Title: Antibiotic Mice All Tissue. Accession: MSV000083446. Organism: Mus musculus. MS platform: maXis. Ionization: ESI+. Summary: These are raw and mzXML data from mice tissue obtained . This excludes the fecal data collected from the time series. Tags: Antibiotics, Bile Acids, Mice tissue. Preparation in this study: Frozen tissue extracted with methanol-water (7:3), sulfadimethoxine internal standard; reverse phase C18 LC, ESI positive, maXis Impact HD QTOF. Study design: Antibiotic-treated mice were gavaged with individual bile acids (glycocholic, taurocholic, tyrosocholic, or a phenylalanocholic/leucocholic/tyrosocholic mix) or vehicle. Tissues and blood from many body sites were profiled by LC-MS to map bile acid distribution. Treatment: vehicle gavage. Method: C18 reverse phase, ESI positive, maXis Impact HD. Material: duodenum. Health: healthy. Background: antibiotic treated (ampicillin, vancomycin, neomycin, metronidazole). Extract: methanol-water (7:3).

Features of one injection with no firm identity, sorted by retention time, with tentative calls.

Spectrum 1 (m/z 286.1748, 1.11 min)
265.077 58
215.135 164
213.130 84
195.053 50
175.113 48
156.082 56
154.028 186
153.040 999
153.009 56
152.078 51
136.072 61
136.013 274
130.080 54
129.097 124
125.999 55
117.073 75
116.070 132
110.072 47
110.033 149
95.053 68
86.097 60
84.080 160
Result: Ion formula probably C13H24N3O4+. The call may need more than this one scan. Much of the strong signal is not assigned to this ion.

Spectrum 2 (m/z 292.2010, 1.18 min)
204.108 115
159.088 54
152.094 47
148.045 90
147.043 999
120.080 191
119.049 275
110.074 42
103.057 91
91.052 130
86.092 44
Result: Ion formula probably C16H26N3O2+. Confidence 0.59.
Peak formulas, by exact mass: 119.049: C8H7O+; 120.080: C8H10N+; 147.043: C9H7O2+
Ranked candidates for C16H25N3O2 [M+H]+: p-Coumaroyl spermidine, NCCCNCCCCNC(=O)C=Cc1ccc(O)cc1, p=40%; something else, p=60%

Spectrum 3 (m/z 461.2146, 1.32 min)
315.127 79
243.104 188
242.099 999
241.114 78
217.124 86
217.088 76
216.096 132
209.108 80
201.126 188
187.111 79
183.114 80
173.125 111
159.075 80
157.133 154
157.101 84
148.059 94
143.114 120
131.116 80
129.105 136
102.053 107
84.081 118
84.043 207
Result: Small ions: 157.101 C12H13+, 84.081 C5H10N+.

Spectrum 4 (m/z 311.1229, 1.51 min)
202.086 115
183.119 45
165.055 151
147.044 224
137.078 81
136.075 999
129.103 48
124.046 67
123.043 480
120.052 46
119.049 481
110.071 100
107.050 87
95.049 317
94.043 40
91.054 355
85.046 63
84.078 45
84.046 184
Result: [M+H]+ of C14H18N2O6, probably Glutamyltyrosine, NC(CCC(=O)NC(Cc1ccc(O)cc1)C(=O)O)C(=O)O. Class: Carboxylic acids and derivatives. Confidence 0.90.
Peak formulas, by exact mass: 91.054: C7H7+ benzyl/tropylium; 95.049: C6H7O+; 119.049: C8H7O+; 123.043: C7H7O2+; 136.075: C8H10NO+ tyrosine immonium; 147.044: C9H7O2+; 165.055: C9H9O3+; 202.086: C12H12NO2+
Ranked candidates for C14H18N2O6 [M+H]+: Glutamyltyrosine, NC(CCC(=O)NC(Cc1ccc(O)cc1)C(=O)O)C(=O)O, p=90%; something else, p=10%

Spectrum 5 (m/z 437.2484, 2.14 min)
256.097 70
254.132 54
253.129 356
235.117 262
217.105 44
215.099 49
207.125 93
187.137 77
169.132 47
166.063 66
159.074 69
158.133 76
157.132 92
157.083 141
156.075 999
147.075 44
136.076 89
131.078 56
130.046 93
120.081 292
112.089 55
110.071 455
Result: Likely formula C20H32N6O5 ([M+H]+, ion C20H33N6O5+). Class: Polypeptides. Confidence 0.89.
Peak formulas, by exact mass: 110.071: C5H8N3+; 120.081: C8H10N+; 136.076: C8H10NO+; 147.075: C5H11N2O3+; 166.063: C12H8N+; 169.132: C9H17N2O+; 235.117: C11H15N4O2+; 253.129: C11H17N4O3+
Ranked candidates for C20H32N6O5 [M+H]+: CCC(C)C(NC(=O)C(C)N)C(=O)N1CCCC1C(=O)NC(Cc1cnc[nH]1)C(=O)O (in silico), p=11%; CC(C)CC(NC(=O)C(C)N)C(=O)N1CCCC1C(=O)NC(Cc1cnc[nH]1)C(=O)O (in silico), p=7%; something else, p=82%

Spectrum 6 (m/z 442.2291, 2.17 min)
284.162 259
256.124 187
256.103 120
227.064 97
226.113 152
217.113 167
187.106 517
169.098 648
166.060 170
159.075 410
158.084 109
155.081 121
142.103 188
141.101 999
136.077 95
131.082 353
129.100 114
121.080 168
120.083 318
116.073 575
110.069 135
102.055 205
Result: Likely formula C19H31N5O7 ([M+H]+, ion C19H32N5O7+). Confidence 0.89.
Peak formulas, by exact mass: 102.055: C4H8NO2+; 131.082: C5H11N2O2+; 155.081: C7H11N2O2+; 158.084: C10H10N2+•; 159.075: C6H11N2O3+; 166.060: C7H8N3O2+; 169.098: C8H13N2O2+; 187.106: C8H15N2O3+; 226.113: C5H16N5O5+; 256.103: C9H14N5O4+; 256.124: C6H18N5O6+
Ranked candidates for C19H31N5O7 [M+H]+: CC(N)C(=O)NC(CO)C(=O)N1CCCC1C(=O)NC(C)C(=O)N1CCCC1C(=O)O (in silico), p=11%; CC(NC(=O)C1CCCN1C(=O)C(C)NC(=O)C(N)CO)C(=O)N1CCCC1C(=O)O (in silico), p=6%; something else, p=83%

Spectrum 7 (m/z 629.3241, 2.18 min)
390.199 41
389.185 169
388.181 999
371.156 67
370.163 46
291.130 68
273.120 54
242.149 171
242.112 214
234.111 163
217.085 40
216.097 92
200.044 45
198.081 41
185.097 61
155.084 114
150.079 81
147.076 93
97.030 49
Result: Likely formula C26H44N8O10 ([M+H]+, ion C26H45N8O10+). Confidence 0.73.
Peak formulas, by exact mass: 147.076: C5H11N2O3+; 155.084: C12H11+; 200.044: C10H6N3O2+; 217.085: C13H13O3+; 234.111: C13H16NO3+; 242.149: C11H20N3O3+; 371.156: C15H23N4O7+; 388.181: C15H26N5O7+

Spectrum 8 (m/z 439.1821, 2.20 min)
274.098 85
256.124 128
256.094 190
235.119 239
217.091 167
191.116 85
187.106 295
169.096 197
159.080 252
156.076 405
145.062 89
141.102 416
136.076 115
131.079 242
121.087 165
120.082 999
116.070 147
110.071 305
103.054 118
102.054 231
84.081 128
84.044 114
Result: Small ions: 116.070 C5H10NO2+, 103.054 C8H7+, 102.054 C4H8NO2+, 84.081 C5H10N+, 84.044 C4H6NO+.

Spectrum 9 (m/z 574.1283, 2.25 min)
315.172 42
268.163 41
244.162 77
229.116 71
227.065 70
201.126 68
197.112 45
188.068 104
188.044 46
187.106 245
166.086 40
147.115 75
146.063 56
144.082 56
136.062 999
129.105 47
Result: Likely formula C19H24N7O12P ([M+H]+, ion C19H25N7O12P+). Confidence 0.78.
Peak formulas, by exact mass: 166.086: C9H12NO2+; 197.112: C6H17N2O5+
Ranked candidates for C19H24N7O12P [M+H]+: Nc1ncnc2c1ncn2C1OC(CO)C(OP(=O)(O)OCC2OC(n3ccc(=O)[nH]c3=O)C(O)C2O)C1O, p=40%; Uridylyladenosine, Nc1ncnc2c1ncn2C1OC(COP(=O)(O)OC2C(CO)OC(n3ccc(=O)[nH]c3=O)C2O)C(O)C1O, p=7%; Nc1ncnc2c1ncn2C1OC(COP(=O)(O)OC2C(O)C(CO)OC2n2ccc(O)nc2=O)C(O)C1O, p=6%; Nc1ncnc2c1ncn2C1OC(CC2(CO)OC(n3ccc(=O)[nH]c3=O)C(O)C2OP(=O)(O)O)C(O)C1O, p=4%; something else, p=43%

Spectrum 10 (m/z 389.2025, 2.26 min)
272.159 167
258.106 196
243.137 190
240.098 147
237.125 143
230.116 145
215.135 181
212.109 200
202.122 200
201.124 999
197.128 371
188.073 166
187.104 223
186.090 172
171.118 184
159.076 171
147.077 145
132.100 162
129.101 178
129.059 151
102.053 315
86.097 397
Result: Small ions: 102.053 C4H8NO2+, 86.097 C5H12N+. Commonly read as 86.097 (leucine or isoleucine immonium), though other structures fit.

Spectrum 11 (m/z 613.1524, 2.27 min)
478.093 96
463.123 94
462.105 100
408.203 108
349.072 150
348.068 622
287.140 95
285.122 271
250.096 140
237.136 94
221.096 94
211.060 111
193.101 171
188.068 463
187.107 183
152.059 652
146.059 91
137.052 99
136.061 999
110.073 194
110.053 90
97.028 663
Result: [M+H]+ of C20H25N10O11P; a weak lead is Nc1nc2c(ncn2C2OC(CO)C(OP(=O)(O)OCC3OC(n4cnc5c(N)ncnc54)C(O)C3O)C2O)c(=O)[nH]1 or something close to it. Confidence 0.50.
Peak formulas, by exact mass: 97.028: C5H5O2+; 136.061: C5H6N5+
Ranked candidates for C20H25N10O11P [M+H]+: Nc1nc2c(ncn2C2OC(COP(=O)(O)OC3C(CO)OC(n4cnc5c(N)ncnc54)C3O)C(O)C2O)c(=O)[nH]1, p=23%; Nc1nc2c(ncn2C2OC(CO)C(O)C2OP(=O)(O)OCC2OC(n3cnc4c(N)ncnc43)C(O)C2O)c(=O)[nH]1, p=14%; Nc1nc2c(ncn2C2OC(CO)C(OP(=O)(O)OCC3OC(n4cnc5c(N)ncnc54)C(O)C3O)C2O)c(=O)[nH]1, p=9%; NC1=NC(=O)C2N=CN(C3OC(CO)C(O)C3OP(=O)(O)OCC3OC(n4cnc5c(N)ncnc54)C(O)C3O)C2=N1, p=4%; Nc1nc2c(ncn2C2OC(COP(=O)(O)OCC3OC(n4cnc5c(N)ncnc54)C(O)C3O)C(O)C2O)c(=O)[nH]1, p=4%; something else, p=46%

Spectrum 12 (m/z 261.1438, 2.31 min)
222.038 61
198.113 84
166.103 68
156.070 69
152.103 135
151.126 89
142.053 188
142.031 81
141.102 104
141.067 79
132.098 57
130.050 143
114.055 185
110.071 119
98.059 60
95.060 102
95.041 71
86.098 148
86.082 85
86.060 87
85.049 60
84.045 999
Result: Likely formula C11H20N2O5 ([M+H]+, ion C11H21N2O5+). Confidence 0.80.
Peak formulas, by exact mass: 84.045: C4H6NO+; 86.060: C4H8NO+; 95.060: C5H7N2+; 98.059: C5H8NO+; 114.055: C5H8NO2+; 130.050: C5H8NO3+; 141.102: C7H13N2O+; 142.053: C9H6N2+•; 198.113: C10H16NO3+ loss of CH5NO2
Ranked candidates for C11H20N2O5 [M+H]+: gamma-Glutamylleucine, CC(C)CC(NC(=O)CCC(N)C(=O)O)C(=O)O, p=7%; gamma-Glu-Ile, CCC(C)C(NC(=O)CCC(N)C(=O)O)C(=O)O, p=5%; something else, p=88%

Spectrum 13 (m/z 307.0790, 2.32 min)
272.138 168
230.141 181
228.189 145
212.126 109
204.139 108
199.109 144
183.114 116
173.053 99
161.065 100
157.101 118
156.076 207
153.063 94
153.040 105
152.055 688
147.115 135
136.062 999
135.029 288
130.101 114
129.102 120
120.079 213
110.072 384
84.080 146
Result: Small ions: 84.080 C5H10N+.

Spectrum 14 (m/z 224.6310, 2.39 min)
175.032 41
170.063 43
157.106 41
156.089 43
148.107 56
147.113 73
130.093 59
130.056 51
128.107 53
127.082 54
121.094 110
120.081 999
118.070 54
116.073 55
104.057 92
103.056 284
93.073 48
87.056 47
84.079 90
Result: Unassigned.

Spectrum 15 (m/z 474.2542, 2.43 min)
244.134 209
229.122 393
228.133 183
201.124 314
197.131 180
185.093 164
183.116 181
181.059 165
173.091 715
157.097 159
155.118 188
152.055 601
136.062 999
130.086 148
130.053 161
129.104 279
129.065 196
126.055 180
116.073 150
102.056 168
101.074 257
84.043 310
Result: Ion formula probably C20H36N5O8+. The call may need more than this one scan. Confidence 0.61.
Peak formulas, by exact mass: 84.043: C4H6NO+; 102.056: C4H8NO2+; 126.055: C6H8NO2+; 129.065: C5H9N2O2+; 130.053: C8H6N2+•; 130.086: C6H12NO2+; 136.062: C5H6N5+; 155.118: C8H15N2O+; 157.097: C7H13N2O2+; 173.091: C7H13N2O3+; 181.059: C8H9N2O3+; 183.116: C14H15+; 185.093: C11H11N3+•; 197.131: C15H17+; 201.124: C12H15N3+•; 228.133: C10H18N3O3+; 229.122: C15H17O2+; 244.134: C15H18NO2+

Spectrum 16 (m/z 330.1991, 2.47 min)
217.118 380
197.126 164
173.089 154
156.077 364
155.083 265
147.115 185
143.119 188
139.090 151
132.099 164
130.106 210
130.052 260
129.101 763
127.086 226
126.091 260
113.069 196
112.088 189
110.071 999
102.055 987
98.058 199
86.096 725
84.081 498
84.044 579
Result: Small ions: 102.055 C4H8NO2+, 86.096 C5H12N+, 84.081 C5H10N+, 84.044 C4H6NO+. Commonly read as 86.096 (leucine or isoleucine immonium), 84.081 (lysine or pipecolate immonium), 84.044 (glutamate or glutamine fragment), though other structures fit.

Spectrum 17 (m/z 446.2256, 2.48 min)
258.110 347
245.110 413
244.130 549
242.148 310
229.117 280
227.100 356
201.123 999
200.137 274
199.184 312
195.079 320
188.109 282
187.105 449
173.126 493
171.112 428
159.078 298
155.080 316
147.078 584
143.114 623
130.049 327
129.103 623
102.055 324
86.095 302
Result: Small ions: 130.049 C5H8NO3+, 129.103 C6H13N2O+, 102.055 C4H8NO2+, 86.095 C5H12N+. Commonly read as 86.095 (leucine or isoleucine immonium), though other structures fit.

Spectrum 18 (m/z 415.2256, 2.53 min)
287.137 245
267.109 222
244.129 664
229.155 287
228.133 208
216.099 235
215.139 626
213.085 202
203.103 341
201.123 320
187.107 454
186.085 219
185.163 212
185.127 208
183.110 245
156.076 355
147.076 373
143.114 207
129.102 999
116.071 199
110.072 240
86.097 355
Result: Small ions: 116.071 C5H10NO2+, 86.097 C5H12N+. Commonly read as 86.097 (leucine or isoleucine immonium), though other structures fit.

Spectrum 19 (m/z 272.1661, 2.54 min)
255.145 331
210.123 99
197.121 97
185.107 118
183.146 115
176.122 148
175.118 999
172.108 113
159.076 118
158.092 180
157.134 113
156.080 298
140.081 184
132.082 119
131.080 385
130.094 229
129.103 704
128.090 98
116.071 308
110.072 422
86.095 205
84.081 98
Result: Small ions: 131.080 C5H11N2O2+, 116.071 C5H10NO2+, 84.081 C5H10N+.

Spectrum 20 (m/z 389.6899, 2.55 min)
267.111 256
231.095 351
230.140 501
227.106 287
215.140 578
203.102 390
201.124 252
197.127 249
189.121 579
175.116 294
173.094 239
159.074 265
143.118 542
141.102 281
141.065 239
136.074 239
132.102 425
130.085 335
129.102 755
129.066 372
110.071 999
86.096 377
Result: Small ions: 132.102 C6H14NO2+, 86.096 C5H12N+. Commonly read as 86.096 (leucine or isoleucine immonium), though other structures fit.

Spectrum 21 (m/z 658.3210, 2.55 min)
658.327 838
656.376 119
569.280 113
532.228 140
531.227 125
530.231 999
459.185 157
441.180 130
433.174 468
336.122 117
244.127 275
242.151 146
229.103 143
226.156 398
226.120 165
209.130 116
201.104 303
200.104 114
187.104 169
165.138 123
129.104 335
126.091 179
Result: Small ions: 165.138 C10H17N2+.

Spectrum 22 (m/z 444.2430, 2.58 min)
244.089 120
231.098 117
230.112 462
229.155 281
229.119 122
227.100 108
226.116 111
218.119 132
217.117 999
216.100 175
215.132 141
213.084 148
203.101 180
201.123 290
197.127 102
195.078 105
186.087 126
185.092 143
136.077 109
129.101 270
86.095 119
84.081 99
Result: Small ions: 86.095 C5H12N+, 84.081 C5H10N+.
